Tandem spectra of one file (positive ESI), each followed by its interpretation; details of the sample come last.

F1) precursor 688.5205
89.0597(100) C4H9O2+
133.0860(60) C6H13O3+
177.1124(11) C8H17O4+
87.0440(5) C4H7O2+
463.1260(4)
286.9754(4)
106.0089(4)
99.1337(3)
546.2582(3)
129.8331(3)
Interpretation: C34H74NO12+; most likely C34H70O12 as [M+NH4]+. No structure assigned. Likely class: Organooxygen compounds. Confidence 0.86. Retention time: 4.4 min.
Chance of each structure for C34H70O12 [M+NH4]+: CCCCCCCCCCCCOCCOCCOCCOCCOCCOCCOCCOCCOCCOCCOCCO 0.19; CCCCCCCCCCC(C)OCCOCCOCCOCCOCCOCCOCCOCCOCCOCCOCCO (in silico) 0.04; none of these 0.77

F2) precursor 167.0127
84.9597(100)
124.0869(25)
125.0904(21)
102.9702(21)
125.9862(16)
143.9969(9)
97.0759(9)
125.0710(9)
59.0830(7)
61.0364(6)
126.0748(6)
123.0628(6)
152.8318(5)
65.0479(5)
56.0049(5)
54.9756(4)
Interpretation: Reads as calcium adduct ion (CaC5H7N2O2+). Confidence 0.89. Retention time: 4.4 min.

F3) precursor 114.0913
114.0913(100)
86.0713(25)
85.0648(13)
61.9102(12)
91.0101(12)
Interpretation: The ion is C6H12NO+. Retention time: 4.4 min.

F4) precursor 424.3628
89.0597(100)
133.0860(75)
239.1490(32) C10H23O6+
177.1124(11)
303.2225(9)
57.0701(7) C4H9+
214.7876(6)
151.0965(5) C6H15O4+
64.0672(5)
312.3678(5)
365.2157(5)
337.0396(4)
323.7987(4)
223.2717(4)
314.8528(4)
383.8684(4)
61.9906(4)
158.8410(4)
Interpretation: Likely Laureth-5, CCCCCCCCCCCCOCCOCCOCCOCCOCCO or a close isomer (C22H46O6, [M+NH4]+). Likely class: Organooxygen compounds. Confidence 0.88. Retention time: 4.4 min.
Chance of each structure for C22H46O6 [M+NH4]+: Laureth-5, CCCCCCCCCCCCOCCOCCOCCOCCOCCO 0.34; CCCCCCCCCCC(C)OCCOCCOCCOCCOCCO 0.06; none of these 0.60

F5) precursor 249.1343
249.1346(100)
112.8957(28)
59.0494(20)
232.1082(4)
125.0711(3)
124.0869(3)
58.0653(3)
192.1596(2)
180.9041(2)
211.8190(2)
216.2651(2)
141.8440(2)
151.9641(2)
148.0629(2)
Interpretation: Precursor loses NH3 to 232.1082. Fragments with one fitting formula: 125.0711 C6H9N2O+, 124.0869 C6H10N3+, 59.0494 C3H7O+, 58.0653 C3H8N+. No confident formula. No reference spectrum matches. Retention time: 4.5 min.

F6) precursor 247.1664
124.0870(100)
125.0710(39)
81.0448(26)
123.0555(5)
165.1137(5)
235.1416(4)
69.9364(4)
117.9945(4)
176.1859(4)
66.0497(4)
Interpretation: Possibly a dimer of the ion at 124.0870. Fragments with one fitting formula: 124.0870 C6H10N3+. No confident formula. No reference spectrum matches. Retention time: 4.5 min.

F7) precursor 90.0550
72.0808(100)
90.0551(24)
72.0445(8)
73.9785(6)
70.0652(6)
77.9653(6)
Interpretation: The ion is C3H8NO2+. Some main peaks are unassigned, so the spectrum may be mixed. Retention time: 4.5 min.

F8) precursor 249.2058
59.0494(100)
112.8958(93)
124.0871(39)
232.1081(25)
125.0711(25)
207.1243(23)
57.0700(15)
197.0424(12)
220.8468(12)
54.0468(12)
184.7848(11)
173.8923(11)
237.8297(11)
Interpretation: Fragments with one fitting formula: 124.0871 C6H10N3+, 59.0494 C3H7O+, 57.0700 C4H9+. No confident formula. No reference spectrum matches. Retention time: 4.5 min.

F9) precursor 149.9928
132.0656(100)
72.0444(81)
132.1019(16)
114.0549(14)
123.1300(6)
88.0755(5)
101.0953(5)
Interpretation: No confident formula. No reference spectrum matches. Retention time: 4.6 min.

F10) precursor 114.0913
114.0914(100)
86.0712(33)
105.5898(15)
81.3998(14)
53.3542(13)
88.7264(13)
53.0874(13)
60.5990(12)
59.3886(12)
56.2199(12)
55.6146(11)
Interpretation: The ion is C6H12NO+. This scan alone may not settle the call. Retention time: 4.6 min.

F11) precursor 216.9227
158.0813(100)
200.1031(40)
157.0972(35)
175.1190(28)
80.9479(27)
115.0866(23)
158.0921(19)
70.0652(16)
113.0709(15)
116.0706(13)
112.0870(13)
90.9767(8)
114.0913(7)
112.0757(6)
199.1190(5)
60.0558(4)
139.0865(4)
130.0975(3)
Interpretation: Reads as salt cluster ion (C2O2ClF3Na3+). This scan alone may not settle the call. Confidence 0.95. Retention time: 4.6 min.

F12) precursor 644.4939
89.0597(100) C4H9O2+
133.0860(64) C6H13O3+
177.1121(10) C8H17O4+
303.2230(8)
87.0439(6) C4H7O2+
162.0406(4)
57.0701(4)
50.0490(3)
485.8455(3)
639.9781(3)
131.0704(3)
117.0911(3)
150.9474(3)
57.9579(3)
325.3124(3)
118.8421(3)
143.0210(3)
159.9279(3)
Interpretation: C32H70NO11+; most likely C32H66O11 as [M+NH4]+. No structure assigned. Likely class: Organooxygen compounds. Confidence 0.86. Retention time: 4.6 min.
Chance of each structure for C32H66O11 [M+NH4]+: CCCCCCCCCCCCOCCOCCOCCOCCOCCOCCOCCOCCOCCOCCO 0.20; CC(C)CC(C)CC(CC(C)C)OCCOCCOCCOCCOCCOCCOCCOCCOCCOCCO 0.06; CCCCCCCCCCC(C)OCCOCCOCCOCCOCCOCCOCCOCCOCCOCCO (in silico) 0.04; none of these 0.70

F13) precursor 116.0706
70.0652(100) C4H8N+
116.0706(24) C5H10NO2+ (precursor)
60.0446(23) C2H6NO+
59.0350(3)
57.0701(3)
97.0438(2)
77.9540(2)
Interpretation: Likely Proline, O=C(O)C1CCCN1 or a close isomer (C5H9NO2, [M+H]+). Likely class: Carboxylic acids and derivatives. Confidence 0.85. Retention time: 4.7 min.
Chance of each structure for C5H9NO2 [M+H]+: Proline, O=C(O)C1CCCN1 0.42; none of these 0.58

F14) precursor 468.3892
89.0597(100)
133.0860(67)
177.1123(16)
283.1747(12) C12H27O7+
195.1229(5) C8H19O5+
239.1475(5)
85.1010(4) C6H13+
112.8957(4)
71.0854(4)
130.0864(4)
57.0700(3)
369.4087(3)
217.2230(3)
223.8395(3)
270.0451(3)
66.0101(3)
320.9587(3)
221.1379(3)
Interpretation: C24H54NO7+; most likely C24H50O7 as [M+NH4]+. No structure assigned. Likely class: Organooxygen compounds. Confidence 0.82. Retention time: 4.7 min.
Chance of each structure for C24H50O7 [M+NH4]+: Hexaethylene glycol monododecyl ether, CCCCCCCCCCCCOCCOCCOCCOCCOCCOCCO 0.21; CCCCCCCCCCC(C)OCCOCCOCCOCCOCCOCCO (in silico) 0.05; none of these 0.74

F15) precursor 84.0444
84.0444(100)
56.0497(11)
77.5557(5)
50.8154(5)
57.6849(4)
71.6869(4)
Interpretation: The ion is C4H6NO+. Possibly formed in the source. Retention time: 4.7 min.

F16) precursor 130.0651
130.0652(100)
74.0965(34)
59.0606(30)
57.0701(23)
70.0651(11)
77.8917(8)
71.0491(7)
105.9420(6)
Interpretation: Best ion formula, uncertain: C9H8N+. Retention time: 4.8 min.

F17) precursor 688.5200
89.0597(100) C4H9O2+
133.0860(75) C6H13O3+
87.0439(11) C4H7O2+
177.1124(9) C8H17O4+
303.2267(5)
473.3712(5)
78.8857(5)
334.7392(4)
119.9891(4)
273.6954(4)
359.1060(4)
53.9808(4)
Interpretation: C34H74NO12+; most likely C34H70O12 as [M+NH4]+. No structure assigned. Likely class: Organooxygen compounds. Confidence 0.86. Retention time: 4.8 min.
Chance of each structure for C34H70O12 [M+NH4]+: CCCCCCCCCCCCOCCOCCOCCOCCOCCOCCOCCOCCOCCOCCOCCO 0.19; CCCCCCCCCCC(C)OCCOCCOCCOCCOCCOCCOCCOCCOCCOCCOCCO (in silico) 0.04; none of these 0.77

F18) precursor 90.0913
72.0808(100) C4H10N+
90.0914(47) C4H12NO+ (precursor)
70.0652(7)
81.0643(5)
50.0191(4)
70.0851(4)
51.9733(4)
77.9677(4)
Interpretation: C4H12NO+; most likely C4H11NO as [M+H]+. No structure assigned. Confidence 0.82. Retention time: 4.8 min.
Chance of each structure for C4H11NO [M+H]+: Dimethylethanolamine, CN(C)CCO 0.21; 2-(ethylamino)ethanol, CCNCCO 0.03; none of these 0.76

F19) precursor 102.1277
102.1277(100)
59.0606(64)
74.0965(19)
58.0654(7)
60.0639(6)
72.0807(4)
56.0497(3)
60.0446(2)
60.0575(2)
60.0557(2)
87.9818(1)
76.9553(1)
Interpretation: The ion is C6H16N+. Retention time: 4.8 min.

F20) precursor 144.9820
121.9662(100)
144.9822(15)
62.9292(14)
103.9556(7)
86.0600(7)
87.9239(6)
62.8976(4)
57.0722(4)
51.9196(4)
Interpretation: Reads as inorganic or metal-containing ion. This scan alone may not settle the call. Confidence 0.78. Retention time: 4.9 min.

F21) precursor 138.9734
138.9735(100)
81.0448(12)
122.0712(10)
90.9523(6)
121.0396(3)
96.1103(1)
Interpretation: No confident formula. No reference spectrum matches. Retention time: 4.9 min.

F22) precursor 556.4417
89.0597(100) C4H9O2+
133.0859(73) C6H13O3+
177.1124(18) C8H17O4+
87.0440(5) C4H7O2+
57.0700(4)
85.1014(4)
303.2265(4)
303.2100(3)
164.1690(3)
71.0855(3)
195.0231(3)
193.0125(3)
462.3740(3)
137.1140(2)
77.9451(2)
79.9893(2)
61.0441(2)
181.2052(2)
Interpretation: Tentatively Octaethylene glycol monododecyl ether, CCCCCCCCCCCCOCCOCCOCCOCCOCCOCCOCCOCCO or a related isomer (C28H58O9, [M+NH4]+). Likely class: Organooxygen compounds. Confidence 0.52. Retention time: 4.9 min.
Chance of each structure for C28H58O9 [M+NH4]+: Octaethylene glycol monododecyl ether, CCCCCCCCCCCCOCCOCCOCCOCCOCCOCCOCCOCCO 0.41; none of these 0.59

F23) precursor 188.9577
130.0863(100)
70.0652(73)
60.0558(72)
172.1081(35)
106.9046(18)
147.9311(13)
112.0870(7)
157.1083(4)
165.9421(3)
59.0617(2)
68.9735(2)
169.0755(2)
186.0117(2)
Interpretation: No confident formula. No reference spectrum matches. Retention time: 5.0 min.

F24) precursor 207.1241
165.1137(100) C8H13N4+
207.1242(20) C10H15N4O+ (precursor)
166.0975(18) C8H12N3O+
148.0871(16) C8H10N3+
124.0870(9) C6H10N3+
80.9479(7)
83.0603(5) C4H7N2+
159.0759(2)
77.8845(2)
81.0081(2)
51.9652(2)
63.9745(2)
54.0030(2)
78.0120(2)
Interpretation: C10H15N4O+; most likely C10H14N4O as [M+H]+. No structure assigned. Confidence 0.80. Retention time: 5.0 min.

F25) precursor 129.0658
87.0553(100) C3H7N2O+
112.1122(13)
112.0995(9)
84.0811(7)
64.9962(6)
97.0356(6)
52.0186(6) C3H2N+
119.9534(6)
Interpretation: C5H9N2O2+; most likely C5H8N2O2 as [M+H]+. No structure assigned. Confidence 0.90. Retention time: 5.0 min.

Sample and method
Sample origin: Komagataella phaffii
Instrument: Q Exactive HF
Study design: HILIC LC-MS/MS metabolomics of the yeast Komagataella phaffii, acquired in positive ion mode on a Q Exactive HF. The dataset holds a single run, so it supports no group comparison.
Method: HILIC BEH Amide, positive mode, ddMS2, Q Exactive HF
Carbon isotope: 12C (unlabelled)
Data set: Komagataella phaffii metabolites BEH Amide 10mM HCOONH4 15min
Keywords: yeast, HILIC, metabolites
